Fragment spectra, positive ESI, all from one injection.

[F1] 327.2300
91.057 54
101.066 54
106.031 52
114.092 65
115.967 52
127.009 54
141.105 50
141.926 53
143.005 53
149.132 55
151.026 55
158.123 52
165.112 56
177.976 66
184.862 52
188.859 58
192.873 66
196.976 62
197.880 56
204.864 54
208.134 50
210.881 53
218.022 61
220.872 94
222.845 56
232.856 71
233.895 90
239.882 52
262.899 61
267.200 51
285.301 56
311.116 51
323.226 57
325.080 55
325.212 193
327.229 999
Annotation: Best ion formula, uncertain: C20H32NaO2+. Another ion of the same compound would help confirm this. Retention 10.6 min.

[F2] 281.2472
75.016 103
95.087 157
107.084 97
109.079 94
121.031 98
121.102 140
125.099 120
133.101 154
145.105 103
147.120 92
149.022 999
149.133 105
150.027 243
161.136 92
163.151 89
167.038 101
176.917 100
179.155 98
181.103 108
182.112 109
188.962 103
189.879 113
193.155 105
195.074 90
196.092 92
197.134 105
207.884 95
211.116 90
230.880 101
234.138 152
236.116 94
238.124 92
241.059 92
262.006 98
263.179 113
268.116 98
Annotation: Best ion formula, uncertain: C18H33O2+. Much of the strong signal is not assigned to this ion. Retention 10.7 min.

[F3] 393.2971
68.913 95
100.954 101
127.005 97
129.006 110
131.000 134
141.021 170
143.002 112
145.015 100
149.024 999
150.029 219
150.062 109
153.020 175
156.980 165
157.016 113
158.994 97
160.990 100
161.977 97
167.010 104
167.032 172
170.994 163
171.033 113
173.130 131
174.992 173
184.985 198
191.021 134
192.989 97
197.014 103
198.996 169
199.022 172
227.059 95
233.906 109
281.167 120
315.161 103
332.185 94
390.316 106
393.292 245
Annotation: Best ion formula, uncertain: C22H42NaO4+. This spectrum alone may not be enough to confirm it. Much of the strong signal is not assigned to this ion. Retention 11.1 min.

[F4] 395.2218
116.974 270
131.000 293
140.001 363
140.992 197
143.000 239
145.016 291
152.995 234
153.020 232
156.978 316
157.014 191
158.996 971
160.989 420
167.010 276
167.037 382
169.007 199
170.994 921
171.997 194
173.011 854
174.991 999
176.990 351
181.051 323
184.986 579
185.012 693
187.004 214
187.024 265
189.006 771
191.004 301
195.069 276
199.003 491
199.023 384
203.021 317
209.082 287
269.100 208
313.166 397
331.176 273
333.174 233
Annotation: Reads as metal adduct ion. A better scan would help confirm this. Retention 11.1 min.

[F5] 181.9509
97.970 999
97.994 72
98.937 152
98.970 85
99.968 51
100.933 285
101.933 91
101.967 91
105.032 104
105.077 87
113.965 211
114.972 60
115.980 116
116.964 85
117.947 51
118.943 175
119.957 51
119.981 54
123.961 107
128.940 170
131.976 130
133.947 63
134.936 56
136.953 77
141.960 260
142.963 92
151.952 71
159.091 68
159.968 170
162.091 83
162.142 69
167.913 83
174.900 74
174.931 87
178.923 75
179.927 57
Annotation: Reads as inorganic or metal-containing ion. A better scan would help confirm this. Retention 12.3 min.

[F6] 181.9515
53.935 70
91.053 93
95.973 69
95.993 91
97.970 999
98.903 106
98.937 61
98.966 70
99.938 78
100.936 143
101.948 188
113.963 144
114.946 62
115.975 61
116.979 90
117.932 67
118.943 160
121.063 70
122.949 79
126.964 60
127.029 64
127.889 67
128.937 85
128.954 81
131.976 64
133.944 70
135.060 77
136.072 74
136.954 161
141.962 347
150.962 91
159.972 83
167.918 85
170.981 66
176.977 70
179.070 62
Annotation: Reads as inorganic or metal-containing ion. A better scan would help confirm this. Retention 12.3 min.

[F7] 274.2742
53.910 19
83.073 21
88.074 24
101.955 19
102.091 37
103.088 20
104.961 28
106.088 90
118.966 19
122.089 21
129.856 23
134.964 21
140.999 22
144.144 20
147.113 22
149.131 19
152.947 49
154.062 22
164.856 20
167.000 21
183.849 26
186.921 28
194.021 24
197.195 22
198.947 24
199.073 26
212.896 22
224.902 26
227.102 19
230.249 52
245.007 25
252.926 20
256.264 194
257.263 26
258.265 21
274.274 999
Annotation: Best ion formula, uncertain: C16H36NO2+. Retention 13.9 min.

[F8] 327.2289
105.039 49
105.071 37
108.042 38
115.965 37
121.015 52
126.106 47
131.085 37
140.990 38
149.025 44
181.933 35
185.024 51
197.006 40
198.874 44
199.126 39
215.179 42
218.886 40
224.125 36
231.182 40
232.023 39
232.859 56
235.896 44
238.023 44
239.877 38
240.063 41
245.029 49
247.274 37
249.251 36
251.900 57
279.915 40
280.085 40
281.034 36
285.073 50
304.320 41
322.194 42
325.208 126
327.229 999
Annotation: Best ion formula, uncertain: C20H32NaO2+. Another ion of the same compound would help confirm this. Retention 14.6 min.

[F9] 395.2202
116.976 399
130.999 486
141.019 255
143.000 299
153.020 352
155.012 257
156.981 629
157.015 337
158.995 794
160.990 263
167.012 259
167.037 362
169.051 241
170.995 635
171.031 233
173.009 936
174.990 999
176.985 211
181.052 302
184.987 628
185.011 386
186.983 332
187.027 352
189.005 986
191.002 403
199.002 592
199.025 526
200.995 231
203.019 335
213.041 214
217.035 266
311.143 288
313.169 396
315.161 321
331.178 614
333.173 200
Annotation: Reads as metal adduct ion. A better scan would help confirm this. Retention 15.2 min.

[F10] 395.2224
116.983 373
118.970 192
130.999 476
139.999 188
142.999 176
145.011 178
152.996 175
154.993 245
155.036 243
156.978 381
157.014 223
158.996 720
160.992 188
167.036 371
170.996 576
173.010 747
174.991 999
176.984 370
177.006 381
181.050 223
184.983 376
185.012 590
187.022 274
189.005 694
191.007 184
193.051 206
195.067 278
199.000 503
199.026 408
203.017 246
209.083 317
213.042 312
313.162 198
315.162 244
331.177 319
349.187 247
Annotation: Reads as metal adduct ion. A better scan would help confirm this. Retention 15.2 min.

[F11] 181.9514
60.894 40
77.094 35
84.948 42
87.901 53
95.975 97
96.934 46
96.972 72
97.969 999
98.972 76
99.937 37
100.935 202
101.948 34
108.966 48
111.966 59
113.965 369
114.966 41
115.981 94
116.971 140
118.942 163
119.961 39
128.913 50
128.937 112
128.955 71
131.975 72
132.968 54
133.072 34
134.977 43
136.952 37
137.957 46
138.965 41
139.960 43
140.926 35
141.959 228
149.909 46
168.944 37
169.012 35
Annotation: Reads as inorganic or metal-containing ion. Retention 16.1 min.

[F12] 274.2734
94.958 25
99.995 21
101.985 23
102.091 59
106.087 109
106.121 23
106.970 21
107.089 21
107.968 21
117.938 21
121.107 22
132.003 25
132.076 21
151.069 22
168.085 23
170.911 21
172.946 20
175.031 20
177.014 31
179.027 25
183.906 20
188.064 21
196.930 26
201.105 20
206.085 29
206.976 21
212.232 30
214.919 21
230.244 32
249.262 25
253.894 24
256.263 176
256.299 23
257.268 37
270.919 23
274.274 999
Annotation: Ion formula C16H36NO2+; adduct and structure open. Retention 18.0 min.

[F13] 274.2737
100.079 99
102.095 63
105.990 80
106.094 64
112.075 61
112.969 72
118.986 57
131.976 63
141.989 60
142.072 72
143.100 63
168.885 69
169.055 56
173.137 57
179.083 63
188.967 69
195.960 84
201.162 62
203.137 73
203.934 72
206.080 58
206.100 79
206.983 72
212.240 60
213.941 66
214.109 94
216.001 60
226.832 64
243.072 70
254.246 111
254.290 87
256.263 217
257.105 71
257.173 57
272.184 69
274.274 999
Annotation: Best ion formula, uncertain: C16H36NO2+. Retention 18.0 min.

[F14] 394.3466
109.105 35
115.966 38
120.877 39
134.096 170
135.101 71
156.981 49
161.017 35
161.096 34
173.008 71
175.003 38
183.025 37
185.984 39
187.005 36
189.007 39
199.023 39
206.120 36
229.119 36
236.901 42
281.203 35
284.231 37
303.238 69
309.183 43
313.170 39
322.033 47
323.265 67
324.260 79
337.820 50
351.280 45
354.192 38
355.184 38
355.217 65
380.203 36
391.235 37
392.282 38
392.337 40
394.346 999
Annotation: Best ion formula, uncertain: C28H44N+. A better scan would help confirm this. Retention 18.9 min.

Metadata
Species: Homo sapiens
Mass spectrometer: maXis
Study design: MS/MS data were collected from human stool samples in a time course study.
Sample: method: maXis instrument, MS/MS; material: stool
Data set: Human Stool Study from Human Stool
Tags: Human, Time Course, Stool
MassIVE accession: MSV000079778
